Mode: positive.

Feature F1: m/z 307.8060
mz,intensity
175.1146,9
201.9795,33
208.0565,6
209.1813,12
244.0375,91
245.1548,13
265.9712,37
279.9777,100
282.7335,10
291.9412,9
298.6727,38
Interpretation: Likely multiply charged ion. This ion alone may not settle the call. The spectrum may be mixed. Elutes at 17.6 min. Collision energy 35.

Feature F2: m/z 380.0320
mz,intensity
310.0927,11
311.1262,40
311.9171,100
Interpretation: Likely inorganic or metal-containing ion. A better scan would help confirm this. Elutes at 17.6 min. Collision energy 35.

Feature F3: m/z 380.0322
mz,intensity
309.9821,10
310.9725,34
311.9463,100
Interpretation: Likely inorganic or metal-containing ion. Elutes at 17.6 min. Collision energy 35.

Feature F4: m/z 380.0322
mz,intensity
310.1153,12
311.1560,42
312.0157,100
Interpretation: Likely inorganic or metal-containing ion. A better scan would help confirm this. Elutes at 17.6 min. Collision energy 35.

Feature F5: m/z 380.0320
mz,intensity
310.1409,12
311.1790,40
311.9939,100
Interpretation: Likely inorganic or metal-containing ion. A better scan would help confirm this. Elutes at 17.7 min. Collision energy 35.

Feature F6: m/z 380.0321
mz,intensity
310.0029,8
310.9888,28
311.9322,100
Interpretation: Likely inorganic or metal-containing ion. A better scan would help confirm this. Elutes at 17.7 min. Collision energy 35.

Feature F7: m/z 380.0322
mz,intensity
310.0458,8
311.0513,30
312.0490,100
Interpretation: Likely inorganic or metal-containing ion. A better scan would help confirm this. Elutes at 17.8 min. Collision energy 35.

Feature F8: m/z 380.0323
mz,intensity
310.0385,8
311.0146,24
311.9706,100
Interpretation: Likely inorganic or metal-containing ion. A better scan would help confirm this. Elutes at 17.8 min. Collision energy 35.

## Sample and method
Source given for the study: Spinacia oleracea
Mass spectrometer: LTQ-FT (Thermo Fisher Scientific)
This injection: organism: Spinacia oleracea; treatment: UV cut film; cultivar: Wasesaradaakari
